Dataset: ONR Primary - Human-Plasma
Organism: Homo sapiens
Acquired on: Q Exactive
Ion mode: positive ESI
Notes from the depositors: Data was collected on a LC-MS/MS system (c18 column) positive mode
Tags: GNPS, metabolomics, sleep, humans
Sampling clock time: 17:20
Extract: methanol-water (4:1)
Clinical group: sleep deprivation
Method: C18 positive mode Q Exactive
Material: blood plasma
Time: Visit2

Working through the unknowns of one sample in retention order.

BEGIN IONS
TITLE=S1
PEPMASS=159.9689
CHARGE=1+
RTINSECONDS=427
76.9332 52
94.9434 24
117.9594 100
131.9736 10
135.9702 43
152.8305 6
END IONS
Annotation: Likely inorganic or metal-containing ion. Estimated probability 0.80.

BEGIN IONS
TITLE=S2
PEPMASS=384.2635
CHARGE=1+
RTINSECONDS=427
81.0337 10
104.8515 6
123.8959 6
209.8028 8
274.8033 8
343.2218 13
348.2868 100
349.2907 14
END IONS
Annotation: Neutral losses: HCl to 348.2868. Small ions: 81.0337 C5H5O+.

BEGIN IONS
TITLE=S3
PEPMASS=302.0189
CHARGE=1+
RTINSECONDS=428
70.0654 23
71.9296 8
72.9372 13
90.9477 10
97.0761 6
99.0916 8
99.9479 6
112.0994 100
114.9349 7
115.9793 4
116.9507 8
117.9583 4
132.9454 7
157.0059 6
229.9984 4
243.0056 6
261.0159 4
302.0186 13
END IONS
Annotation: Small ions: 99.0916 C5H11N2+, 97.0761 C5H9N2+, 70.0654 C4H8N+. Commonly read as 70.0654 (proline immonium), though other structures fit.

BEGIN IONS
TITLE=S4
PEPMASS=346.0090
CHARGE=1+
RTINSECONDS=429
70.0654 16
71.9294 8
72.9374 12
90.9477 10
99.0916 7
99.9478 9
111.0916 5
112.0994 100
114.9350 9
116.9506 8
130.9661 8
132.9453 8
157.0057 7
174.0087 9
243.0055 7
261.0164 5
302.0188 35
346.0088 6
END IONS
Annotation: Probably not a sample metabolite as such: iron adduct ion, FeC10H14N2O8+. Estimated probability 0.67.

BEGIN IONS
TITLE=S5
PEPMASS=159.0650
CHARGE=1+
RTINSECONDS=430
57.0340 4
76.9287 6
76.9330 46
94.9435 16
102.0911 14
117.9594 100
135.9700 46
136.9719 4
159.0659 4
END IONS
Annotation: Likely inorganic or metal-containing ion. Estimated probability 0.80.

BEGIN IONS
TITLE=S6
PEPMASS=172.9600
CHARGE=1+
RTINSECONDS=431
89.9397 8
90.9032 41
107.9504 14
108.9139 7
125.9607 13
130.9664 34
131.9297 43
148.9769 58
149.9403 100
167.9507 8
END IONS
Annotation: Likely inorganic or metal-containing ion. Estimated probability 0.80.

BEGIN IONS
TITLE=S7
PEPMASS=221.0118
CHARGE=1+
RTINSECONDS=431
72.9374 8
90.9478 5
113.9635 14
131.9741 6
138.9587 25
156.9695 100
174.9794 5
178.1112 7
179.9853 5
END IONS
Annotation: Likely inorganic or metal-containing ion. Estimated probability 0.80.

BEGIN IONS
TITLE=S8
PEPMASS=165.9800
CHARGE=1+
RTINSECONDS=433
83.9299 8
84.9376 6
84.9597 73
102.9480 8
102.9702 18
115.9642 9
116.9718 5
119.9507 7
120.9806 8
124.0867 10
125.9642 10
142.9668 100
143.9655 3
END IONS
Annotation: Likely inorganic or metal-containing ion. Estimated probability 0.80.
